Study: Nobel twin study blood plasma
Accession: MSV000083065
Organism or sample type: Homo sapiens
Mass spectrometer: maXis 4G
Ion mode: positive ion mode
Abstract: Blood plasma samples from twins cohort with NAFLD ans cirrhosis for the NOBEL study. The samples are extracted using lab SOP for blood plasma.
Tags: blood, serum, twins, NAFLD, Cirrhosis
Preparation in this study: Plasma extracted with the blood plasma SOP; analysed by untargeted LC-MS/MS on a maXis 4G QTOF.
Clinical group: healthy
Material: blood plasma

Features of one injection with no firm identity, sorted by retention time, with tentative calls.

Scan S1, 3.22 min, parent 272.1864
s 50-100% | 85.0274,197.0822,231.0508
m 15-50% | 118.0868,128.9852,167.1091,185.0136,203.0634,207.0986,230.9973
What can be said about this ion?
The ion is C14H26NO4+. This scan alone may not settle the call. Some main peaks are unassigned, so the spectrum may be mixed.

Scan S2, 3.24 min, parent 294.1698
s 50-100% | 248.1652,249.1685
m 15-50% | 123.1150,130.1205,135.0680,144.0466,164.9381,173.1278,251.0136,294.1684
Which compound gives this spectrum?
Ion formula probably C16H24NO4+. Some main peaks are unassigned, so the spectrum may be mixed.

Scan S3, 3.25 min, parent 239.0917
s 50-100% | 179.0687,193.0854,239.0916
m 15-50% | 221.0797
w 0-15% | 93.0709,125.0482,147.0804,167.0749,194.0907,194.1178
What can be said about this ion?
The ion is C12H15O5+. This scan alone may not settle the call.

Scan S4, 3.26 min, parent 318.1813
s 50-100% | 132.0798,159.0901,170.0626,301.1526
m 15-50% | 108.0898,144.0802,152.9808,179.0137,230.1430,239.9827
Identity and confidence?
Ion C17H24N3O3+, likely [M+H]+ of C17H23N3O3; structure open.

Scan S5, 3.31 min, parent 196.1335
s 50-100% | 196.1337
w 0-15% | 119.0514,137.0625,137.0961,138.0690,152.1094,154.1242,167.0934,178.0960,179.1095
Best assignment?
The ion is C11H18NO2+.

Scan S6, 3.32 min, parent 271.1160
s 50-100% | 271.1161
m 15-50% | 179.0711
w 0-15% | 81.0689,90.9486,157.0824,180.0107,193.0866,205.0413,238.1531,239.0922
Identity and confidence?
No formula scored well. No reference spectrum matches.

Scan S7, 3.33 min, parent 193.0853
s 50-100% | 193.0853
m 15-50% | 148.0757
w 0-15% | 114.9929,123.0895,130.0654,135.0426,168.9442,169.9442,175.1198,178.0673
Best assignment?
Ion formula probably C11H13O3+. This scan alone may not settle the call.

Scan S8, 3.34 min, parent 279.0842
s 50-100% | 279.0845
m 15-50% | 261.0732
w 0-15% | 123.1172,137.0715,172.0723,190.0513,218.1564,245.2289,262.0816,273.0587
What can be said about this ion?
Ion formula probably C12H16NaO6+. (p = 0.83).
Assigned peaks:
- 123.1172: C9H15+
- 261.0732: C12H14NaO5+
- 279.0845: C12H16NaO6+ precursor

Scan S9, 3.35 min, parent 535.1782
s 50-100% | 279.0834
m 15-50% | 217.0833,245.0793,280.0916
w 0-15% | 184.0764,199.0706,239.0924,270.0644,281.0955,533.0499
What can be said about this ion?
Ion formula probably C24H32NaO12+. (p = 0.78).
Assigned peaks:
- 217.0833: C11H14NaO3+
- 239.0924: C12H15O5+
- 245.0793: C12H14NaO4+
- 279.0834: C12H16NaO6+
- 280.0916: C12H17NaO6+•
- 281.0955: C21H13O+

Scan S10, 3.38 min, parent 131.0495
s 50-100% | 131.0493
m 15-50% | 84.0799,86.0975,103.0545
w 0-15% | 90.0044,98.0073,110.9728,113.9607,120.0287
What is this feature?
Mass differences fit CO to 103.0545. Small ions: 103.0545 C8H7+. No formula scored well. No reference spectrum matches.

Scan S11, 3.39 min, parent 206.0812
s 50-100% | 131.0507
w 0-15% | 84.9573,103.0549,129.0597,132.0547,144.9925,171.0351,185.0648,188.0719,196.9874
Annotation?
The ion is C11H12NO3+. Some main peaks are unassigned, so the spectrum may be mixed.

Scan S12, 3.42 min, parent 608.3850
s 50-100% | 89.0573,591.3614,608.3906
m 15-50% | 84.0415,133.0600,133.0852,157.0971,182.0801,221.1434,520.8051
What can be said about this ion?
Small ions: 157.0971 C7H13N2O2+. No formula scored well. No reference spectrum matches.

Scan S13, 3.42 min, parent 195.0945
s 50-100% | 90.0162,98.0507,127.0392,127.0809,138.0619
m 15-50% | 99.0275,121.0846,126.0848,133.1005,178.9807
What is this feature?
The ion at 98.0507 would be the monomer if this is a proton-bound dimer. No formula scored well. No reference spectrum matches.

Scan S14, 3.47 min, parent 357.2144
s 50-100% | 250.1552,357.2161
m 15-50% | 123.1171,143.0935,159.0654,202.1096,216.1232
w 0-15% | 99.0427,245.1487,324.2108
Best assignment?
Small ions: 123.1171 C9H15+. No formula scored well. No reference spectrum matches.

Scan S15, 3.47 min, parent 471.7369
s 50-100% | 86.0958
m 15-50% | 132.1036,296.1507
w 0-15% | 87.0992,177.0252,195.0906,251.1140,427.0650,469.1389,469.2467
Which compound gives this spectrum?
Small ions: 86.0958 C5H12N+. Often a marker: 86.0958 (leucine or isoleucine immonium); isomers are possible. No formula scored well. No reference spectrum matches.
